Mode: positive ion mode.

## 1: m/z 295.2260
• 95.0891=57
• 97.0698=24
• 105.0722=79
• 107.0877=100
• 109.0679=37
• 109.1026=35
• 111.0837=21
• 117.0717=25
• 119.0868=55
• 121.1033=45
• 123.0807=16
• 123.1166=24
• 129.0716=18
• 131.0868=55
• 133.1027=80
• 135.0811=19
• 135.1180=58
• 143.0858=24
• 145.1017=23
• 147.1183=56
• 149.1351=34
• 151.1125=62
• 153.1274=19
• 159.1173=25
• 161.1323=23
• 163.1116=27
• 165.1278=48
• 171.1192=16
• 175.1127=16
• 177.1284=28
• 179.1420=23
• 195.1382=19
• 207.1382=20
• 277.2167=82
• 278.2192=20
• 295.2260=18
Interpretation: Tentative composition C18H31O3+. Estimated probability 0.80. Retention time: 370 s.
Assigned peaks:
  109.1026: C8H13+
  119.0868: C9H11+
  123.0807: C8H11O+
  123.1166: C9H15+
  129.0716: C10H9+
  131.0868: C10H11+
  133.1027: C10H13+
  135.0811: C9H11O+
  135.1180: C10H15+
  143.0858: C11H11+
  145.1017: C11H13+
  147.1183: C11H15+
  151.1125: C10H15O+
  153.1274: C10H17O+
  159.1173: C12H15+
  161.1323: C12H17+
  163.1116: C11H15O+
  165.1278: C11H17O+
  177.1284: C12H17O+
  195.1382: C12H19O2+
  207.1382: C13H19O2+ (C5H12O lost)
  277.2167: C18H29O2+ (H2O lost)
  295.2260: C18H31O3+ precursor

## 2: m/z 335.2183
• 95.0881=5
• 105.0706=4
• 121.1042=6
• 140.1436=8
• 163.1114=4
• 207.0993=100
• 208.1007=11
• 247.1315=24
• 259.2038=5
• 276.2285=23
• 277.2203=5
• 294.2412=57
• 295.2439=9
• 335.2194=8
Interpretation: Likely formula C18H32O4 ([M+Na]+, ion C18H32NaO4+). Estimated probability 0.77. Retention time: 371 s.
Assigned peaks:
  105.0706: C8H9+
  207.0993: C10H16NaO3+
  247.1315: C13H20NaO3+ (C5H12O lost)
  259.2038: C16H28NaO+ (C2H4O3 lost)
  335.2194: C18H32NaO4+ precursor

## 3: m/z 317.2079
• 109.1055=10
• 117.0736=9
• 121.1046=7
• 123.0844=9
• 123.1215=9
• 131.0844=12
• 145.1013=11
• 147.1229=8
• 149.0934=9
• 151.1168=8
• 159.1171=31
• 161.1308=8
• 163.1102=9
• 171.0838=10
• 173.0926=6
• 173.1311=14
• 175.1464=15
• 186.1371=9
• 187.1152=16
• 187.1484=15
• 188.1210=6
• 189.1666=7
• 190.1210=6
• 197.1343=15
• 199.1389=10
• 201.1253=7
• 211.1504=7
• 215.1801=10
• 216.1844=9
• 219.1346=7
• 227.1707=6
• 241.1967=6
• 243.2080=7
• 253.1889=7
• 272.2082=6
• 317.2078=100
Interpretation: Neutral losses: C2H2O3 to 243.2080. Fragments with one fitting formula: 173.0926 C7H13N2O3+. No confident formula. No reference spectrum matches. Retention time: 372 s.

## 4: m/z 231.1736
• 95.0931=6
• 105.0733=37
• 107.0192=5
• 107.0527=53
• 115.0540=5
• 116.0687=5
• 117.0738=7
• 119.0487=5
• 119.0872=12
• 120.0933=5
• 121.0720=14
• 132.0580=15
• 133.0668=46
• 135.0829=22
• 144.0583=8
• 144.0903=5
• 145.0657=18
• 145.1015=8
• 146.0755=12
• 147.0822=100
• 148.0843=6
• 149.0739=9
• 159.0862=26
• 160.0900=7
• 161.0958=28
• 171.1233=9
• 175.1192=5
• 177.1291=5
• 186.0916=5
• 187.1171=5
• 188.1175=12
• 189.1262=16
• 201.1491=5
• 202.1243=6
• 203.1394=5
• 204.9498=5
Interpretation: Tentative composition C16H23O+. A better scan would help confirm this. Some main peaks are unassigned, so the spectrum may be mixed. Retention time: 374 s.

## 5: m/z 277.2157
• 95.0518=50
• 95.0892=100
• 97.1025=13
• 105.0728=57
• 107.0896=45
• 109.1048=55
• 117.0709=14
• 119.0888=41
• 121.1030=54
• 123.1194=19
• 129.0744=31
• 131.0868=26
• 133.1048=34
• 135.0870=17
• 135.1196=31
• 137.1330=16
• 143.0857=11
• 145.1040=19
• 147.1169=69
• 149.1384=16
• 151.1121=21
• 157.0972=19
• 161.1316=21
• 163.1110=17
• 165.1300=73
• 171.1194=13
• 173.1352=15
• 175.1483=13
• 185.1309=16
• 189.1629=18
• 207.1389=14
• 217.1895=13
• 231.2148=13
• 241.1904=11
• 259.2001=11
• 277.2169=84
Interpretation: Ion formula C18H29O2+; adduct and structure open. A better scan would help confirm this. Some main peaks are unassigned, so the spectrum may be mixed. Retention time: 376 s.

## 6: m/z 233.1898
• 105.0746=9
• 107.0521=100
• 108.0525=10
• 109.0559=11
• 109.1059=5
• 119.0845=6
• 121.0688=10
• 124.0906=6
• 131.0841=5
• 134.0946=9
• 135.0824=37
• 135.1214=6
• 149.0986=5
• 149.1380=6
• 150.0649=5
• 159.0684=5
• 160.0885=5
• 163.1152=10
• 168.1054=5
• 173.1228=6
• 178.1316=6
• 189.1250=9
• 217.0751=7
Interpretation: Tentative composition C16H25O+. A better scan would help confirm this. Some main peaks are unassigned, so the spectrum may be mixed. Retention time: 380 s.

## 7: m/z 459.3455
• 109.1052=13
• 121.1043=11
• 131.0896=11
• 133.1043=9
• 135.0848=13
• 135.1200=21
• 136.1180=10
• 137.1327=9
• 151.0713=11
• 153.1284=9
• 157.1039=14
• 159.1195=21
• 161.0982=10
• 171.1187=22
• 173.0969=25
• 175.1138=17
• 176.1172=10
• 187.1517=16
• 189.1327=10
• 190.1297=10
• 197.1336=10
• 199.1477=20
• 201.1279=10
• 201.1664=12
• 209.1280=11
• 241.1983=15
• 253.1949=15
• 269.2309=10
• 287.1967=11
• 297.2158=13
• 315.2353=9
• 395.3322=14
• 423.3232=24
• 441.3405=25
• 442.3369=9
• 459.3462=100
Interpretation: Ion formula C29H47O4+; adduct and structure open. Retention time: 381 s.

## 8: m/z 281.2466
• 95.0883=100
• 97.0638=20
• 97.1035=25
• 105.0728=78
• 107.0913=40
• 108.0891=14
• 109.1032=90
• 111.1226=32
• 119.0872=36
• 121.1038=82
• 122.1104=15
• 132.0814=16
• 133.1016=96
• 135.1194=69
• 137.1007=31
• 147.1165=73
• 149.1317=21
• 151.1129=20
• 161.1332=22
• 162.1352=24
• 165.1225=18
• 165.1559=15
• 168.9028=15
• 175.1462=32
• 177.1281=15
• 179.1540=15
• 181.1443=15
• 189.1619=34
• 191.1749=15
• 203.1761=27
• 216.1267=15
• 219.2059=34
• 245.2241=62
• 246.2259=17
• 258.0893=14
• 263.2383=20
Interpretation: Ion formula C18H33O2+; adduct and structure open. A better scan would help confirm this. Some main peaks are unassigned, so the spectrum may be mixed. Retention time: 382 s.

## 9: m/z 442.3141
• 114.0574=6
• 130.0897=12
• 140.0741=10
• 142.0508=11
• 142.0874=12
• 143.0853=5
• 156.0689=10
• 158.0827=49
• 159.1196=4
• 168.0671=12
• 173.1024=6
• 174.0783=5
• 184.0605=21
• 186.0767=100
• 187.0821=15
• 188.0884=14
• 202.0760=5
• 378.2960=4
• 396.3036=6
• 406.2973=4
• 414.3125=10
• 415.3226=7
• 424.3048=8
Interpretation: Tentative composition C24H44NO6+. A better scan would help confirm this. Estimated probability 0.78. Retention time: 384 s.
Assigned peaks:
  142.0508: C6H8NO3+
  142.0874: C7H12NO2+
  143.0853: C11H11+
  158.0827: C7H12NO3+
  168.0671: C8H10NO3+
  184.0605: C8H10NO4+
  186.0767: C8H12NO4+
  406.2973: C24H40NO4+ (2 H2O lost)

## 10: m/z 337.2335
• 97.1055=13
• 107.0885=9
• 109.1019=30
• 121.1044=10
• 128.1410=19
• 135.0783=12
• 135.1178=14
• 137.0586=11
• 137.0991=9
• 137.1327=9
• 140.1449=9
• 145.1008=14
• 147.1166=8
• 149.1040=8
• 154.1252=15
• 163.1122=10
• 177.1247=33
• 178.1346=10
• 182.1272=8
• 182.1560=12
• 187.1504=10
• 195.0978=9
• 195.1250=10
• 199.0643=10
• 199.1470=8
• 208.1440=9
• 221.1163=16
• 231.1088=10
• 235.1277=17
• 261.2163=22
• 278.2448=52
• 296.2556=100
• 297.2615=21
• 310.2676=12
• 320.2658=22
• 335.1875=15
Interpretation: Tentative composition C18H34NaO4+. A better scan would help confirm this. Some main peaks are unassigned, so the spectrum may be mixed. Retention time: 387 s.

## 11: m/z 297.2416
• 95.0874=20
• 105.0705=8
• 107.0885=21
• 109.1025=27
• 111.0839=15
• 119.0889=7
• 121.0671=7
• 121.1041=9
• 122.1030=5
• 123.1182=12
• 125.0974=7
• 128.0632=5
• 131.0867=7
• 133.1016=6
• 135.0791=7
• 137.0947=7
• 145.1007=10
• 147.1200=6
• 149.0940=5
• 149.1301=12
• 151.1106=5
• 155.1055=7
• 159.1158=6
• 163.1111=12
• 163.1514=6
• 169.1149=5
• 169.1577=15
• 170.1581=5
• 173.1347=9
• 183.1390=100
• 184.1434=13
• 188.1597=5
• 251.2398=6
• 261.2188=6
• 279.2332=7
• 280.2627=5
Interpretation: Likely formula C18H32O3 ([M+H]+, ion C18H33O3+). Estimated probability 0.79. Retention time: 391 s.
Assigned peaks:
  105.0705: C8H9+
  109.1025: C8H13+
  123.1182: C9H15+
  125.0974: C8H13O+
  131.0867: C10H11+
  133.1016: C10H13+
  183.1390: C11H19O2+
  251.2398: C17H31O+ (CH2O2 lost)
  279.2332: C18H31O2+ (H2O lost)

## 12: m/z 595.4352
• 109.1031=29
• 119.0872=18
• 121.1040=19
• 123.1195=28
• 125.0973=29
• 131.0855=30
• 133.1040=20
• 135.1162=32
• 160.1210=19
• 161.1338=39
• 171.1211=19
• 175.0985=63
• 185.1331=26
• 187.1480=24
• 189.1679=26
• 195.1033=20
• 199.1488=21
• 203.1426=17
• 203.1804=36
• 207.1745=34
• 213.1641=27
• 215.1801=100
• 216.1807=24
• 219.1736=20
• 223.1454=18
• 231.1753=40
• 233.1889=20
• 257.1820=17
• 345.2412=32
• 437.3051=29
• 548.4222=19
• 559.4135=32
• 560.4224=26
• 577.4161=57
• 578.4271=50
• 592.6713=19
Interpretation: Fragments with one fitting formula: 161.1338 C12H17+, 131.0855 C10H11+, 125.0973 C8H13O+, 119.0872 C9H11+. No confident formula. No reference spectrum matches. Retention time: 393 s.

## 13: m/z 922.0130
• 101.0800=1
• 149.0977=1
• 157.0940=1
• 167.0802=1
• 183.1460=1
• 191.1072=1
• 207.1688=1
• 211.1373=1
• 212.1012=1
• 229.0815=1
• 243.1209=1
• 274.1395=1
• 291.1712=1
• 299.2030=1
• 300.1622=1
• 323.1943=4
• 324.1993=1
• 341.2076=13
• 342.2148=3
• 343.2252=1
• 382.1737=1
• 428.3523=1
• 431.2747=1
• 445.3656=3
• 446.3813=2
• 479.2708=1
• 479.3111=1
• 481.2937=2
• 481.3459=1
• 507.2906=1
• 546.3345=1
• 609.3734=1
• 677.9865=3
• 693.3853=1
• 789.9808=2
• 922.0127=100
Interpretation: Neutral losses: C5H8O4 to 789.9808. Fragments with one fitting formula: 149.0977 C10H13O+. No confident formula. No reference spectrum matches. Retention time: 396 s.

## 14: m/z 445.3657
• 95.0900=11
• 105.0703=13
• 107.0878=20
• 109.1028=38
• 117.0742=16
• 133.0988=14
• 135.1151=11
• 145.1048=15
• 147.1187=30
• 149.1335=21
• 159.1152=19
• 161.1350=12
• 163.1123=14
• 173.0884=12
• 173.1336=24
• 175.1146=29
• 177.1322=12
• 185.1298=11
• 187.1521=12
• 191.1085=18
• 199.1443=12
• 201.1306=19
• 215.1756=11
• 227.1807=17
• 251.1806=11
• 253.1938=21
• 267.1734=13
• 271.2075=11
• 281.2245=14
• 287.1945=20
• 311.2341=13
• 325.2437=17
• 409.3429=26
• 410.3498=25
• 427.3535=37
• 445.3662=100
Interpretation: Fragments with one fitting formula: 173.1336 C13H17+, 149.1335 C11H17+, 147.1187 C11H15+, 109.1028 C8H13+, 105.0703 C8H9+. No confident formula. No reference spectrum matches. Retention time: 399 s.

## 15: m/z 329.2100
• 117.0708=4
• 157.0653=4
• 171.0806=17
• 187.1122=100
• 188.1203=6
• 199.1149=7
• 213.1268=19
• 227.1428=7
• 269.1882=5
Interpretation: Tentatively methyl 7-oxodehydroabietate, COC(=O)C1(C)CCCC2(C)c3ccc(C(C)C)cc3C(=O)CC12 (C21H28O3, [M+H]+). Class: Prenol lipids. Estimated probability 0.52. Retention time: 401 s.
Ranked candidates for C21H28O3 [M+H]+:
  0.52 methyl 7-oxodehydroabietate, COC(=O)C1(C)CCCC2(C)c3ccc(C(C)C)cc3C(=O)CC12
  0.04 Cc1c(C(C)C)ccc2c1C(=O)CC1C(C)(C(=O)O)CCCC21C
  0.44 other
Assigned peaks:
  117.0708: C9H9+
  157.0653: C11H9O+
  171.0806: C12H11O+
  187.1122: C13H15O+
  227.1428: C16H19O+

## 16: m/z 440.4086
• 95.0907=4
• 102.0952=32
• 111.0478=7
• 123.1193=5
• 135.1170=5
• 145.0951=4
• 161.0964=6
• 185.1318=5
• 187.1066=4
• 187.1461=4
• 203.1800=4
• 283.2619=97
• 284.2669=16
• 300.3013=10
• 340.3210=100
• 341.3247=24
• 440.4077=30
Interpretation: Tentative composition C27H54NO3+. A better scan would help confirm this. Retention time: 406 s.

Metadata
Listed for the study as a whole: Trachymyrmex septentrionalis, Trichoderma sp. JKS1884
Mass spectrometer: maXis
Sample metadata: extract: dichloromethane:methanol 2:1; material: fungus garden; time: day 0; treatment: Trichoderma sp. JKS1884
Project: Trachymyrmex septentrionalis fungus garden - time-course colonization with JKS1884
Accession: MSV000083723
